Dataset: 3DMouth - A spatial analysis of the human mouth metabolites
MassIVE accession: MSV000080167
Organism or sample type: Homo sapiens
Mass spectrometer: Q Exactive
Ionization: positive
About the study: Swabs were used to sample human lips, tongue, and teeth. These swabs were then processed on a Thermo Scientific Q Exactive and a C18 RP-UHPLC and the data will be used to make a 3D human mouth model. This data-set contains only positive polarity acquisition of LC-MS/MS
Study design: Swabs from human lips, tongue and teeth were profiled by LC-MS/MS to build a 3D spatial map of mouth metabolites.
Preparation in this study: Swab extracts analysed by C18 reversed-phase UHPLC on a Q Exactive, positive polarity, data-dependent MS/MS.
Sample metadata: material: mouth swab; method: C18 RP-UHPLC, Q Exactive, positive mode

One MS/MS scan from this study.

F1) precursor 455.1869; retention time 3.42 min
85.0657 | 0.01 "C5H9O+"
87.0454 | 0.03 "C4H7O2+"
89.0601 | 0.07 "C4H9O2+"
99.0453 | 0.01 "C5H7O2+"
99.0808 | 0.08 "C6H11O+"
101.0610 | 0.01 "C5H9O2+"
103.0758 | 0.04 "C5H11O2+"
117.0561 | 0.01 "C5H9O3+"
129.0926 | 0.01 "C7H13O2+"
133.0858 | 0.04
140.1443 | 0.01
147.1035 | 0.02 "C7H15O3+"
149.0709 | 0.05
155.0701 | 0.02
173.0831 | 0.01 "C8H13O4+"
207.1164 | 0.02
219.0762 | 0.11
221.0944 | 0.01
233.0957 | 0.02
237.0906 | 0.01
263.1073 | 0.02
267.1009 | 0.01 "C17H15O3+"
283.1790 | 0.02 "C12H27O7+"
323.1165 | 0.01
341.1272 | 0.01 "C16H21O8+"
381.1608 | 0.01
399.1720 | 0.01
455.1883 | 1.00 "C20H32NaO10+ precursor"
Interpretation: [2M+Na]+ of C10H16O5; best candidate, uncertain: Lactone G (AA-DEG), O=C1CCCCC(=O)OCCOCCO1. Another ion of the same compound would help confirm this.
